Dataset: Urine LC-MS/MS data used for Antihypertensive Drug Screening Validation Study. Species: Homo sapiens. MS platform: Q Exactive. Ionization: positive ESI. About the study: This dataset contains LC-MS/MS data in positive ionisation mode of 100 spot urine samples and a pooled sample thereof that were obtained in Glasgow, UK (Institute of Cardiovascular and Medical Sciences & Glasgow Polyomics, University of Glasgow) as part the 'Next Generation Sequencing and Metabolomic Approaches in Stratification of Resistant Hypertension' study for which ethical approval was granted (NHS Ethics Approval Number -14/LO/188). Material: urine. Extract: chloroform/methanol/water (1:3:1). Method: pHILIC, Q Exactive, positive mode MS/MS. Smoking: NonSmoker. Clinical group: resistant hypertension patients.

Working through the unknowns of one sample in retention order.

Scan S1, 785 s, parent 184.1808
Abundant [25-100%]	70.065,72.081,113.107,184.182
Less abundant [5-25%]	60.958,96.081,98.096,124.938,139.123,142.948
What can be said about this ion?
Small ions: 113.107 C6H13N2+, 72.081 C4H10N+, 70.065 C4H8N+.

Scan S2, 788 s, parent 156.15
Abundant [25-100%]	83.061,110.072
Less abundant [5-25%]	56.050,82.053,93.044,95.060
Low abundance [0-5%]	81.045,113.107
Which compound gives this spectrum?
Small ions: 83.061 C4H7N2+, 56.050 C3H6N+.

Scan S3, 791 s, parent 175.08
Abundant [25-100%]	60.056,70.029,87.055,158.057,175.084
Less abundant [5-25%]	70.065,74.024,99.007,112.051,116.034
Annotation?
No annotation.

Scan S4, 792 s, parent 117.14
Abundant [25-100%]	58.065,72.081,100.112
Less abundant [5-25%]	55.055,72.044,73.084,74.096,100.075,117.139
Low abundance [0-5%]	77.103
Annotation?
Small ions: 100.112 C6H14N+, 72.081 C4H10N+, 58.065 C3H8N+.

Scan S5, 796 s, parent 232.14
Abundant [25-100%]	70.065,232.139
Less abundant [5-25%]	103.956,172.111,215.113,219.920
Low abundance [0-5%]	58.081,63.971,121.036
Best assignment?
No annotation.

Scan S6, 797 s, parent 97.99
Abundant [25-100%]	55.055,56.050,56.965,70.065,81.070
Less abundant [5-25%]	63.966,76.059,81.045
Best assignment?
Unassigned.

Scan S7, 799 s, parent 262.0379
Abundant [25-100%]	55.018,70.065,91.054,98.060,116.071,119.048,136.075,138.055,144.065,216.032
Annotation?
Small ions: 98.060 C5H8NO+, 91.054 C7H7+, 55.018 C3H3O+.

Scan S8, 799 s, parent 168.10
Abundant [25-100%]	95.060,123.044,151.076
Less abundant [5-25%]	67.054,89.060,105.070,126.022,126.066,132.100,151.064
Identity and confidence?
Small ions: 126.066 C5H8N3O+, 95.060 C5H7N2+, 89.060 C4H9O2+.

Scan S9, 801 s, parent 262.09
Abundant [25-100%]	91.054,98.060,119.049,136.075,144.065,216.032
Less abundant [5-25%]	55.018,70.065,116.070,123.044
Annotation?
Small ions: 136.075 C8H10NO+, 98.060 C5H8NO+, 91.054 C7H7+.

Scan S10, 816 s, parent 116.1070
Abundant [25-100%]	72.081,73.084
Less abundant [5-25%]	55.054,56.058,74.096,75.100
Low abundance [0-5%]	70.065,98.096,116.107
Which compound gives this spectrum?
Small ions: 74.096 C4H12N+, 72.081 C4H10N+, 55.054 C4H7+.

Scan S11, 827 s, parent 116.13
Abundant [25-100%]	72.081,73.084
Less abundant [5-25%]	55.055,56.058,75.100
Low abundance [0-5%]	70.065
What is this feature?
Small ions: 72.081 C4H10N+.

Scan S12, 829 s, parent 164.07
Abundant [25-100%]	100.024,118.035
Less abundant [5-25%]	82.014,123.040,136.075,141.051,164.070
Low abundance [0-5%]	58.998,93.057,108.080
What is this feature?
Small ions: 136.075 C8H10NO+.

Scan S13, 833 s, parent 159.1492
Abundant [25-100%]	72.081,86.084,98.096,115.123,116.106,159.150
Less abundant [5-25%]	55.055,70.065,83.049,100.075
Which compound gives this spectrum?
Small ions: 115.123 C6H15N2+, 72.081 C4H10N+, 70.065 C4H8N+.

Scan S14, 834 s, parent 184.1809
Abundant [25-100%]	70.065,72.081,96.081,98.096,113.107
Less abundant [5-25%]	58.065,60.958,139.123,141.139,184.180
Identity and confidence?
Small ions: 113.107 C6H13N2+, 98.096 C6H12N+, 72.081 C4H10N+.

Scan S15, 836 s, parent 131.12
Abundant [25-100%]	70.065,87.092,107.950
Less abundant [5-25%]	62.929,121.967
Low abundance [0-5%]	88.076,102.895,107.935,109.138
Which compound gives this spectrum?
Small ions: 70.065 C4H8N+.

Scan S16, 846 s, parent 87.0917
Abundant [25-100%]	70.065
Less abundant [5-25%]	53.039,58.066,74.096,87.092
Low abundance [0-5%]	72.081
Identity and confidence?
Small ions: 70.065 C4H8N+, 58.066 C3H8N+.

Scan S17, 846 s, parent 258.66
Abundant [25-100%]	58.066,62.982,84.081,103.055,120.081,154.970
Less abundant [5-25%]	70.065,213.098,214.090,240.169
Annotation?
Small ions: 58.066 C3H8N+.

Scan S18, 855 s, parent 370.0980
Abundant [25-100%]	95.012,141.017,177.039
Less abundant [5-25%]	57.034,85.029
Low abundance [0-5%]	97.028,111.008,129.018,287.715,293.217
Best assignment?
Small ions: 95.012 C5H3O2+, 85.029 C4H5O2+, 57.034 C3H5O+.

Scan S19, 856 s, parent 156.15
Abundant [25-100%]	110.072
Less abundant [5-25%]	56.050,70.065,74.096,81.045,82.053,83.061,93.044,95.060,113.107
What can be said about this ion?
Small ions: 113.107 C6H13N2+, 83.061 C4H7N2+, 74.096 C4H12N+.

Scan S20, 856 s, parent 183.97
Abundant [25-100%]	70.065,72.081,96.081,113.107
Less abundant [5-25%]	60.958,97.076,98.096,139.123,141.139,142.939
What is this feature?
Unassigned.

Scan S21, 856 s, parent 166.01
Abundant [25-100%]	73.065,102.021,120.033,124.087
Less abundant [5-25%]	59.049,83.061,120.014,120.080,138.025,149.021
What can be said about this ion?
No confident match or formula.

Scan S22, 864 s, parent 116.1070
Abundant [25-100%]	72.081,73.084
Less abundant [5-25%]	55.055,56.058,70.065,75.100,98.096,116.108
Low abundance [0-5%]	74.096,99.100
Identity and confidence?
Small ions: 98.096 C6H12N+, 72.081 C4H10N+, 55.055 C4H7+.

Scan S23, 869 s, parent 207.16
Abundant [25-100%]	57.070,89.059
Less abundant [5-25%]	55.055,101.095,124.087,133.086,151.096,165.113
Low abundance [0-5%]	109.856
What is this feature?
Small ions: 133.086 C6H13O3+, 89.059 C4H9O2+, 57.070 C4H9+.

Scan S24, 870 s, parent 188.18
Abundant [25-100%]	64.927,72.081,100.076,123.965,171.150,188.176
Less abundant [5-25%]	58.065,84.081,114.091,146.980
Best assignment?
Not annotated.

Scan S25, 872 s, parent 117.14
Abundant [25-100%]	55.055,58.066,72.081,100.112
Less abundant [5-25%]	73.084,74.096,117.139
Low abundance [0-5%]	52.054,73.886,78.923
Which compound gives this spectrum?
Small ions: 100.112 C6H14N+, 72.081 C4H10N+, 58.066 C3H8N+.

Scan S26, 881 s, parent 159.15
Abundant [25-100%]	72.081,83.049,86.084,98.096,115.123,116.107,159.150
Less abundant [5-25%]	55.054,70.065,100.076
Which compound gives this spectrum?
Small ions: 116.107 C6H14NO+, 115.123 C6H15N2+, 72.081 C4H10N+.

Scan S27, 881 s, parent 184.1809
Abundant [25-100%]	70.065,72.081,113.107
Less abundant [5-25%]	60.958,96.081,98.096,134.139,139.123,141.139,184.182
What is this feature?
Small ions: 113.107 C6H13N2+, 72.081 C4H10N+, 70.065 C4H8N+.

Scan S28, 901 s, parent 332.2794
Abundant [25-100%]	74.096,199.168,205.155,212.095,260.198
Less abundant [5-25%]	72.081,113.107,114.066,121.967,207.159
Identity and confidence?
Small ions: 114.066 C4H8N3O+, 74.096 C4H12N+, 72.081 C4H10N+.

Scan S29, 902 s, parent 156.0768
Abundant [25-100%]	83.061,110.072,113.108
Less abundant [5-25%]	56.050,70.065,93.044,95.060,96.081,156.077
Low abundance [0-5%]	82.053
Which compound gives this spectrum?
Small ions: 110.072 C5H8N3+, 93.044 C5H5N2+, 83.061 C4H7N2+.

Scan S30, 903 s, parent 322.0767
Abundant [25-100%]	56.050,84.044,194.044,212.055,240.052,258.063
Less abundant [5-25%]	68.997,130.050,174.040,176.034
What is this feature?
Small ions: 130.050 C5H8NO3+, 84.044 C4H6NO+, 56.050 C3H6N+.

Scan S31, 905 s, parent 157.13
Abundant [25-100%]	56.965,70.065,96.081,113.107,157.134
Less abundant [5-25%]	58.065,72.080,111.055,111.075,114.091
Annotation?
Small ions: 113.107 C6H13N2+.

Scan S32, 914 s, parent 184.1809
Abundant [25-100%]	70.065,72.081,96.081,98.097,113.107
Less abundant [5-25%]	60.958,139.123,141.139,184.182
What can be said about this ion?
Small ions: 113.107 C6H13N2+, 96.081 C6H10N+, 72.081 C4H10N+.

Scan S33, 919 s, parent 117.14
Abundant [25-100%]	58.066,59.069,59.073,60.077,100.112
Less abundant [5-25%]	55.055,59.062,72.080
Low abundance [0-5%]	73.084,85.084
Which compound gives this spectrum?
Small ions: 100.112 C6H14N+, 72.080 C4H10N+, 58.066 C3H8N+.

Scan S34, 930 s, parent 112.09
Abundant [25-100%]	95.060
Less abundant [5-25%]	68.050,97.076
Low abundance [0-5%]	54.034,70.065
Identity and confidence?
No annotation.
